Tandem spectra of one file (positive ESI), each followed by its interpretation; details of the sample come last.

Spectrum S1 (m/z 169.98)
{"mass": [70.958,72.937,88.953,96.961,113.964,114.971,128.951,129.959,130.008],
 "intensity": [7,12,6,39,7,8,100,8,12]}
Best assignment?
Reads as inorganic or metal-containing ion. Observed at 876 s.

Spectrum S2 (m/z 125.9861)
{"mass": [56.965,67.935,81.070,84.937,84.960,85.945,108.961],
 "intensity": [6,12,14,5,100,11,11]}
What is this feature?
Reads as inorganic or metal-containing ion. This scan alone may not settle the call. Observed at 872 s.

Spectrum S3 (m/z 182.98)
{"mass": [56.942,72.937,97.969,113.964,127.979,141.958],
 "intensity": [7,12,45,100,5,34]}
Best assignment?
Reads as inorganic or metal-containing ion. Observed at 871 s.

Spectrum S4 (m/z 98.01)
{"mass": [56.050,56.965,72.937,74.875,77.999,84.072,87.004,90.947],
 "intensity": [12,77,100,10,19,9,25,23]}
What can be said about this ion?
Reads as inorganic or metal-containing ion. Observed at 873 s.

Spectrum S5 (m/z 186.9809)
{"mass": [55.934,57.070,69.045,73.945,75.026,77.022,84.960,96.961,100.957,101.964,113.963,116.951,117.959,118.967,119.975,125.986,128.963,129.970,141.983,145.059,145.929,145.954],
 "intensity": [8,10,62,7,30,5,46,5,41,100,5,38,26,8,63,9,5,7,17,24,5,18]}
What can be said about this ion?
Reads as inorganic or metal-containing ion. Observed at 864 s.

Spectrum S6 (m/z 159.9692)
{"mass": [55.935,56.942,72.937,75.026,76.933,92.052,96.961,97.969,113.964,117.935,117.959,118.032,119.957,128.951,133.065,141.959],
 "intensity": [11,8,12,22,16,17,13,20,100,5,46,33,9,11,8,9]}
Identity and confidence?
Reads as inorganic or metal-containing ion. Observed at 869 s.

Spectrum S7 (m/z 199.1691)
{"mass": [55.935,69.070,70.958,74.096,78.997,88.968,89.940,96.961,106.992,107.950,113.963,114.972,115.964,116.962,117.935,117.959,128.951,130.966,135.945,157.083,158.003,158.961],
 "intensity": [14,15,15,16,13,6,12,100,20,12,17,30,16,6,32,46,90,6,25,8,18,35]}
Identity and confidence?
Low-mass fragments fit 69.070 C5H9+. Observed at 866 s.

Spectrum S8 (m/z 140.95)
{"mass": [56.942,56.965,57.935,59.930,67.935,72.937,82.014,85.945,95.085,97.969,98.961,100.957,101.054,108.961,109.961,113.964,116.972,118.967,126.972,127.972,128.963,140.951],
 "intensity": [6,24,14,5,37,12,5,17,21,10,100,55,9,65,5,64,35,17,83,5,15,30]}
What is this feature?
Reads as inorganic or metal-containing ion. Observed at 866 s.

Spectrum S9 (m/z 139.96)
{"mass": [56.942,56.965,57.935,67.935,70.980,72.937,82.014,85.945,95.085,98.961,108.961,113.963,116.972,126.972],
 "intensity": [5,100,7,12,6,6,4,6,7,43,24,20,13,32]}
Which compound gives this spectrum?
Reads as inorganic or metal-containing ion. This scan alone may not settle the call. Observed at 873 s.

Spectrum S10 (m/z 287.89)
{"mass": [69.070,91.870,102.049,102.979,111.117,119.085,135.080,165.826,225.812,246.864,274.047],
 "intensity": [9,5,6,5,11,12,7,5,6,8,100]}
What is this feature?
Low-mass fragments fit 69.070 C5H9+. Observed at 877 s.

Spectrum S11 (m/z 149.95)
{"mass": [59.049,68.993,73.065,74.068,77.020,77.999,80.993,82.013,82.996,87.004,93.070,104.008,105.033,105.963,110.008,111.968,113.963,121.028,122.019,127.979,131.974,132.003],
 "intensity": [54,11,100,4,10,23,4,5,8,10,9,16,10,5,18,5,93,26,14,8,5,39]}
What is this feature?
Unassigned. Observed at 869 s.

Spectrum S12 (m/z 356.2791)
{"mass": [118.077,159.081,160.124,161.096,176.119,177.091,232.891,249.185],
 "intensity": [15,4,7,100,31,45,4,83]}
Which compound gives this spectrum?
Unknown. Observed at 866 s.

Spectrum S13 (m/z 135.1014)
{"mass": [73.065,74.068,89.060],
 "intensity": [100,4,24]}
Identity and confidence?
Low-mass fragments fit 89.060 C4H9O2+. Possible markers: 89.060 (polyethylene glycol unit). Observed at 876 s.

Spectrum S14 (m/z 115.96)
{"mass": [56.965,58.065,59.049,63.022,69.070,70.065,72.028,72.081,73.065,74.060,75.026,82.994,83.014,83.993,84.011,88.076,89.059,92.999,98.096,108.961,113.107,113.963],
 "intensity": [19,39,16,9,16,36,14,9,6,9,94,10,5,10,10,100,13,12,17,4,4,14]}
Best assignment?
Unknown. Observed at 870 s.

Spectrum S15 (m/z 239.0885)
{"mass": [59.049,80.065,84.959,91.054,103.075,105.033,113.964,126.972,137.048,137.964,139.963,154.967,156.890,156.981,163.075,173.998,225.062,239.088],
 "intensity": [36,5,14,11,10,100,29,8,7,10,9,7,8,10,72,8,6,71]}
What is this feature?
Low-mass fragments fit 59.049 C3H7O+. Observed at 866 s.

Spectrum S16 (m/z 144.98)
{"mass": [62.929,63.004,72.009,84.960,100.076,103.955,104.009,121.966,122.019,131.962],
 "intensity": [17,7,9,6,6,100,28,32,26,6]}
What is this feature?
Reads as inorganic or metal-containing ion. Observed at 871 s.

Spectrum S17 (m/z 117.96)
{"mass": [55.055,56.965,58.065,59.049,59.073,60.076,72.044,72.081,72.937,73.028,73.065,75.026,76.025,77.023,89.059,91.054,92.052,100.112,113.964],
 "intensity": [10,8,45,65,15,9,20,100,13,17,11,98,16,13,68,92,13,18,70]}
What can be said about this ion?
Unknown. Observed at 869 s.

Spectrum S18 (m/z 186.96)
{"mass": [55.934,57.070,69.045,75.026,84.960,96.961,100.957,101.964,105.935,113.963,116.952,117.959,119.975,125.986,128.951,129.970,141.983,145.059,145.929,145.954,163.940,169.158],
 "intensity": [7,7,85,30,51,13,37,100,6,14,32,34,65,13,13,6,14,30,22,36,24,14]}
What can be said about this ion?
Reads as inorganic or metal-containing ion. Observed at 866 s.

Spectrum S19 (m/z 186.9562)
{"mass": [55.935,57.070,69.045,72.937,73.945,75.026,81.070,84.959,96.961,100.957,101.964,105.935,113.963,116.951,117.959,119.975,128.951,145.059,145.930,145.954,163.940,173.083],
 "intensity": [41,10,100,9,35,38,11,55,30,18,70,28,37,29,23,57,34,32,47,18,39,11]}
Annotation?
Reads as inorganic or metal-containing ion. Observed at 877 s.

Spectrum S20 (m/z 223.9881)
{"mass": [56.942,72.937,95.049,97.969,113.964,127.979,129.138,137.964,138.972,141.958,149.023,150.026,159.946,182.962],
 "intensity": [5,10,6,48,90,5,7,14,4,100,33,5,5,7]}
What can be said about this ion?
Reads as inorganic or metal-containing ion. Observed at 868 s.

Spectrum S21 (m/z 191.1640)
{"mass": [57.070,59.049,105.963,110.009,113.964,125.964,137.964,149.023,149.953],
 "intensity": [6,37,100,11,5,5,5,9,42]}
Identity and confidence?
Low-mass fragments fit 59.049 C3H7O+, 57.070 C4H9+. Observed at 874 s.

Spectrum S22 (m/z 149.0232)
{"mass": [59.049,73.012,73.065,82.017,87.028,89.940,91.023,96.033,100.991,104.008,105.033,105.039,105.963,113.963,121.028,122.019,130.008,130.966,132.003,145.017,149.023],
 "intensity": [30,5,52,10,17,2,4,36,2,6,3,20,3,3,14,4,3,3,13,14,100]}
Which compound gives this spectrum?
No confident match or formula. Observed at 872 s.

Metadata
Organisms in the study include: Bacteria, Fungi
Instrument: Q Exactive Plus
Study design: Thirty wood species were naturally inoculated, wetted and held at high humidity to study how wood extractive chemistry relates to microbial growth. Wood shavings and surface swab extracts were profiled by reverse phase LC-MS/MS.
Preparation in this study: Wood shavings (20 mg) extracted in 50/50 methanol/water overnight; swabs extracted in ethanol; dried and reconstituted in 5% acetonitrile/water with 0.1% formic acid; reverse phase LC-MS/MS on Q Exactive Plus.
Extract: ethanol swab extract
Material: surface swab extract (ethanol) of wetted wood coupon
Method: reverse phase LC-MS/MS, Q Exactive Plus
Project: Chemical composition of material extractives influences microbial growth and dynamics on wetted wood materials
